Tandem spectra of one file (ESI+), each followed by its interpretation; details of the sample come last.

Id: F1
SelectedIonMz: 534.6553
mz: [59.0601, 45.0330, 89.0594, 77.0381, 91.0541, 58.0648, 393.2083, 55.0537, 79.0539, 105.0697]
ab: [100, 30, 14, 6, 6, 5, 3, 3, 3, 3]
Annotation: Small ions: 91.0541 C7H7+, 89.0594 C4H9O2+, 59.0601 C2H7N2+, 58.0648 C3H8N+. Observed at 6.0 min.

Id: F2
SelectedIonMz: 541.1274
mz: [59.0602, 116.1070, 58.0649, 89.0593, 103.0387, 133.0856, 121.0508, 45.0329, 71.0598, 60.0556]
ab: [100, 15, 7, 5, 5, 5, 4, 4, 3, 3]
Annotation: Small ions: 116.1070 C6H14NO+, 103.0387 C4H7O3+, 89.0593 C4H9O2+, 59.0602 C2H7N2+, 58.0649 C3H8N+. Observed at 5.6 min.

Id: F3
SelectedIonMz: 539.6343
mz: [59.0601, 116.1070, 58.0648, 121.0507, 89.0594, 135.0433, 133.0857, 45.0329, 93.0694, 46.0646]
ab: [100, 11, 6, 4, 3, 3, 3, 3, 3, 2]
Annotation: Small ions: 116.1070 C6H14NO+, 59.0601 C2H7N2+, 58.0648 C3H8N+. Observed at 5.7 min.

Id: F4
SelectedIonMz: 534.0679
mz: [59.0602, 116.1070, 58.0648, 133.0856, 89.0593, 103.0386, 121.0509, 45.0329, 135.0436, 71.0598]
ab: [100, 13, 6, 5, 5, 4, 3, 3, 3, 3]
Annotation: Small ions: 116.1070 C6H14NO+, 59.0602 C2H7N2+, 58.0648 C3H8N+. Observed at 5.6 min.

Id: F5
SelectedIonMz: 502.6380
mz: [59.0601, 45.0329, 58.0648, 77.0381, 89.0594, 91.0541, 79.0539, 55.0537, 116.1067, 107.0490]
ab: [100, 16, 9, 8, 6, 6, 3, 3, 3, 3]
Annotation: Small ions: 91.0541 C7H7+, 89.0594 C4H9O2+, 59.0601 C2H7N2+, 58.0648 C3H8N+. Observed at 5.7 min.

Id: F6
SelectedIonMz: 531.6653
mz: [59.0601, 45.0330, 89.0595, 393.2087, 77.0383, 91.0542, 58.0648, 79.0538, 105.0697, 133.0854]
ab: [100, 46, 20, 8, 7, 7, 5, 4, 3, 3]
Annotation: Small ions: 91.0542 C7H7+, 89.0595 C4H9O2+, 77.0383 C6H5+, 59.0601 C2H7N2+, 58.0648 C3H8N+. Observed at 6.0 min.

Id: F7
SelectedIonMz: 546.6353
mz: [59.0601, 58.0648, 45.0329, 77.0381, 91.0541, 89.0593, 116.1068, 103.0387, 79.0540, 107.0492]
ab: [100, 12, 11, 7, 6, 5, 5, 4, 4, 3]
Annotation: Small ions: 91.0541 C7H7+, 89.0593 C4H9O2+, 59.0601 C2H7N2+, 58.0648 C3H8N+. Observed at 5.6 min.

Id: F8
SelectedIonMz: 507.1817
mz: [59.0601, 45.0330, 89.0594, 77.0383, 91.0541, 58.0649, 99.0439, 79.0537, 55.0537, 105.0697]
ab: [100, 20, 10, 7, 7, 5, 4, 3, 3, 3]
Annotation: Candidate ion formulas, none certain: C20H31N2O13+, score 0.72. Under C20H31N2O13+: main product ions: 99.0439 C5H7O2+, 91.0541 C7H7+, 89.0594 C4H9O2+, 77.0383 C6H5+, 59.0601 C2H7N2+, 58.0649 C3H8N+, 45.0330 C2H5O+. Observed at 6.0 min.

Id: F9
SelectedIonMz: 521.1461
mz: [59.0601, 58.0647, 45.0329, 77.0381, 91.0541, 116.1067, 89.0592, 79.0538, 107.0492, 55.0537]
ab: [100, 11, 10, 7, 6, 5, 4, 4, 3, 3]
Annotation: Small ions: 91.0541 C7H7+, 59.0601 C2H7N2+, 58.0647 C3H8N+. Observed at 5.7 min.

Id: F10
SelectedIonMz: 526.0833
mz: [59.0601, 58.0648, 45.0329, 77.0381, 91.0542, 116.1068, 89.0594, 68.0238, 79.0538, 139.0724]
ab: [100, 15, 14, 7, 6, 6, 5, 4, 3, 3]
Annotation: Candidate ion formulas, none certain: C23H15ClF2N7O4+, score 0.21; C19H16F3N7O6P+, score 0.20; C20H16ClF3N7O5+, score 0.20. Small ions: 116.1068 C6H14NO+, 91.0542 C7H7+, 89.0594 C4H9O2+, 59.0601 C2H7N2+, 58.0648 C3H8N+. Observed at 5.6 min.

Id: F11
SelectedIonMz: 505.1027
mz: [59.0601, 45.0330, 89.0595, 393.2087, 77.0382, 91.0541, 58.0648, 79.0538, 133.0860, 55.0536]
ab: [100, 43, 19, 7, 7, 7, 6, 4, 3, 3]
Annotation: Small ions: 91.0541 C7H7+, 89.0595 C4H9O2+, 77.0382 C6H5+, 59.0601 C2H7N2+, 58.0648 C3H8N+. Observed at 6.0 min.

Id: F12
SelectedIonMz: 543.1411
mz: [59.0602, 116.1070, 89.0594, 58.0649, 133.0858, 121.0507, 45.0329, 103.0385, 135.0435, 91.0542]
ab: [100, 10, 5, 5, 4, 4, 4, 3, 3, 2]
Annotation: Candidate ion formulas, none certain: C17H27N4O16+, score 0.18. Small ions: 116.1070 C6H14NO+, 89.0594 C4H9O2+, 59.0602 C2H7N2+. Observed at 5.7 min.

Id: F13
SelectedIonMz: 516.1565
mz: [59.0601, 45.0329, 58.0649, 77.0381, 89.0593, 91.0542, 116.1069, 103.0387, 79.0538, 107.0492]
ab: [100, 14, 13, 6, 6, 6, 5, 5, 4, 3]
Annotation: Small ions: 116.1069 C6H14NO+, 103.0387 C4H7O3+, 91.0542 C7H7+, 89.0593 C4H9O2+, 59.0601 C2H7N2+, 58.0649 C3H8N+. Observed at 5.6 min.

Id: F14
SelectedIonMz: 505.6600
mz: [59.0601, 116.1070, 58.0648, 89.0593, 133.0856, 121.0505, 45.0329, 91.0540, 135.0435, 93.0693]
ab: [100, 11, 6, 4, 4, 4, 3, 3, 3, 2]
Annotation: Small ions: 116.1070 C6H14NO+, 59.0601 C2H7N2+, 58.0648 C3H8N+. Observed at 5.7 min.

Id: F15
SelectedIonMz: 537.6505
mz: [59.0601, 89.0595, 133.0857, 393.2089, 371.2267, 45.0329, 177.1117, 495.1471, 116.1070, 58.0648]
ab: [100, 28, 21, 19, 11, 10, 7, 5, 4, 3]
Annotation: Small ions: 89.0595 C4H9O2+, 59.0601 C2H7N2+. Observed at 6.0 min.

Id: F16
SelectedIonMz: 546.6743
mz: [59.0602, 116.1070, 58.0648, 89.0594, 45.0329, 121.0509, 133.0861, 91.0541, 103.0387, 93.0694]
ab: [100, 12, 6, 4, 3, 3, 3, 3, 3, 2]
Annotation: Small ions: 116.1070 C6H14NO+, 59.0602 C2H7N2+, 58.0648 C3H8N+. Observed at 5.7 min.

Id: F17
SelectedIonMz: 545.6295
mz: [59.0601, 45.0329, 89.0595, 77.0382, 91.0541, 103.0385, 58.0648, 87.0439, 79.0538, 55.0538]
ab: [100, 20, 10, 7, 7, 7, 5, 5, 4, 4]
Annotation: Small ions: 91.0541 C7H7+, 89.0595 C4H9O2+, 77.0382 C6H5+, 59.0601 C2H7N2+. Observed at 6.1 min.

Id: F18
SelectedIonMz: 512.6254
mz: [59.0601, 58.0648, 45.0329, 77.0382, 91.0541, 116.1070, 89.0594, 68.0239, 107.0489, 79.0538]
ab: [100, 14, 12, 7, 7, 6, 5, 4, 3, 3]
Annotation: Small ions: 116.1070 C6H14NO+, 91.0541 C7H7+, 77.0382 C6H5+, 59.0601 C2H7N2+, 58.0648 C3H8N+. Observed at 5.6 min.

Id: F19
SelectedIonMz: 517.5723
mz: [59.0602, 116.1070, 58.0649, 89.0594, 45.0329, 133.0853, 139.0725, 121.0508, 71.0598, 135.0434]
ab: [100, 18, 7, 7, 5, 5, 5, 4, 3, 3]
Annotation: Small ions: 116.1070 C6H14NO+, 89.0594 C4H9O2+, 59.0602 C2H7N2+, 58.0649 C3H8N+. Observed at 5.5 min.

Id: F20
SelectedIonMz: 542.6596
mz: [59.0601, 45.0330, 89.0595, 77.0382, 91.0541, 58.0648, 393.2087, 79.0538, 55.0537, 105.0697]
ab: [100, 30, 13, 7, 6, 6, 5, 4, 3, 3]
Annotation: Small ions: 91.0541 C7H7+, 89.0595 C4H9O2+, 77.0382 C6H5+, 59.0601 C2H7N2+, 58.0648 C3H8N+. Observed at 6.0 min.

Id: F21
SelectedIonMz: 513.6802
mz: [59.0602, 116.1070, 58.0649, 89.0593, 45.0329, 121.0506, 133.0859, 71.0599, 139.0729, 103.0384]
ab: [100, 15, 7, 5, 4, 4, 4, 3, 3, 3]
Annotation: Small ions: 116.1070 C6H14NO+, 59.0602 C2H7N2+, 58.0649 C3H8N+. Observed at 5.6 min.

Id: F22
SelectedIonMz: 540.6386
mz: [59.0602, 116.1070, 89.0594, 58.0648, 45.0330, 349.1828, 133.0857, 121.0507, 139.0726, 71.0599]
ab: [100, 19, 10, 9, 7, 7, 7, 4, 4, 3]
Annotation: Small ions: 116.1070 C6H14NO+, 89.0594 C4H9O2+, 59.0602 C2H7N2+, 58.0648 C3H8N+. Observed at 5.5 min.

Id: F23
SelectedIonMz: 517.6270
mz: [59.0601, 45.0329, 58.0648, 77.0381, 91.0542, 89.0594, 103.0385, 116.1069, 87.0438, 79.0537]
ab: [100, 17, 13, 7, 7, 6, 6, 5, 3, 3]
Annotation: Small ions: 91.0542 C7H7+, 89.0594 C4H9O2+, 59.0601 C2H7N2+, 58.0648 C3H8N+. Observed at 5.6 min.

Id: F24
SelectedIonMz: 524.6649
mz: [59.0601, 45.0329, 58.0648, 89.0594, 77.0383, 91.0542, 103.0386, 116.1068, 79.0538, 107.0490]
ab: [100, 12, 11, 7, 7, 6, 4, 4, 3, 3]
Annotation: Small ions: 91.0542 C7H7+, 89.0594 C4H9O2+, 77.0383 C6H5+, 59.0601 C2H7N2+, 58.0648 C3H8N+. Observed at 5.7 min.

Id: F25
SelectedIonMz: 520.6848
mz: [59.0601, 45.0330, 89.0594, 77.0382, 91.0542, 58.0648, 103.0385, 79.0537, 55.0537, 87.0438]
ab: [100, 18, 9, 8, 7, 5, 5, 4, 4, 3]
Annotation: Small ions: 91.0542 C7H7+, 89.0594 C4H9O2+, 77.0382 C6H5+, 59.0601 C2H7N2+, 58.0648 C3H8N+. Observed at 6.1 min.

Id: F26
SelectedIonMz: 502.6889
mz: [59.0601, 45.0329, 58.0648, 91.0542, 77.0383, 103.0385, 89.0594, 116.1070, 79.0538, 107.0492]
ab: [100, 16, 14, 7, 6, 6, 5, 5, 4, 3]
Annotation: Small ions: 116.1070 C6H14NO+, 91.0542 C7H7+, 89.0594 C4H9O2+, 77.0383 C6H5+, 59.0601 C2H7N2+, 58.0648 C3H8N+. Observed at 5.6 min.

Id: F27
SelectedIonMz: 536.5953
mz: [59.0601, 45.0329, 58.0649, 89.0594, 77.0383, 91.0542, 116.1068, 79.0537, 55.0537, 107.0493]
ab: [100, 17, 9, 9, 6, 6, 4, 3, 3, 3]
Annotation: Small ions: 91.0542 C7H7+, 89.0594 C4H9O2+, 77.0383 C6H5+, 59.0601 C2H7N2+, 58.0649 C3H8N+. Observed at 5.7 min.

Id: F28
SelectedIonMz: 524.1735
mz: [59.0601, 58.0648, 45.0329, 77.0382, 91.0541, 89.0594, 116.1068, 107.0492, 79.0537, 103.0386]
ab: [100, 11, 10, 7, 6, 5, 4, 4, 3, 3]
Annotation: Small ions: 91.0541 C7H7+, 89.0594 C4H9O2+, 77.0382 C6H5+, 59.0601 C2H7N2+, 58.0648 C3H8N+. Observed at 5.7 min.

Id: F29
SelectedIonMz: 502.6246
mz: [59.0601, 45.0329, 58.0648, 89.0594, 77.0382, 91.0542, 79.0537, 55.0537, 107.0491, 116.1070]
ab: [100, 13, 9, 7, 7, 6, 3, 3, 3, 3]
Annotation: Small ions: 91.0542 C7H7+, 89.0594 C4H9O2+, 77.0382 C6H5+, 59.0601 C2H7N2+, 58.0648 C3H8N+. Observed at 5.8 min.

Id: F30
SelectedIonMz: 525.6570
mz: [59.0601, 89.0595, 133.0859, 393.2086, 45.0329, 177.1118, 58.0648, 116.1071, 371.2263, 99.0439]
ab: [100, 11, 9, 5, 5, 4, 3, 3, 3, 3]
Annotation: Small ions: 89.0595 C4H9O2+, 59.0601 C2H7N2+. Observed at 6.0 min.

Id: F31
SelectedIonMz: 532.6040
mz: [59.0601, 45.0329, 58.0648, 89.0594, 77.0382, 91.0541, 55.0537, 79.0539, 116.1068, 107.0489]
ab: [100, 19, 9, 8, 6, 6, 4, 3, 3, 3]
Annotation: Small ions: 91.0541 C7H7+, 89.0594 C4H9O2+, 59.0601 C2H7N2+, 58.0648 C3H8N+. Observed at 5.7 min.

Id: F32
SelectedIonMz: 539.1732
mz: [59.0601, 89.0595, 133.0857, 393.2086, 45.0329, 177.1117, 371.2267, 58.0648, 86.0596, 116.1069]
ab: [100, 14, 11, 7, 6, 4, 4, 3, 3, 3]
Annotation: Small ions: 89.0595 C4H9O2+, 59.0601 C2H7N2+. Observed at 6.0 min.

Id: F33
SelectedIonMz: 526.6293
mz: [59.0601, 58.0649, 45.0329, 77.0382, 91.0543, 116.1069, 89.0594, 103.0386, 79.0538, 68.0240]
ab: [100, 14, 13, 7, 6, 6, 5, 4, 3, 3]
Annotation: Small ions: 116.1069 C6H14NO+, 91.0543 C7H7+, 77.0382 C6H5+, 59.0601 C2H7N2+, 58.0649 C3H8N+. Observed at 5.6 min.

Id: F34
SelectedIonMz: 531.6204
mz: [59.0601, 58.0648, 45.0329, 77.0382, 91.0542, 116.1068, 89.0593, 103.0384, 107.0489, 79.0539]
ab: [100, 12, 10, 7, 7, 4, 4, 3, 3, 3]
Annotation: Small ions: 91.0542 C7H7+, 77.0382 C6H5+, 59.0601 C2H7N2+, 58.0648 C3H8N+. Observed at 5.6 min.

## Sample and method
Source given for the study: Water
Run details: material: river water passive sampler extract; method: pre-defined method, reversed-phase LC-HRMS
Keywords: Network
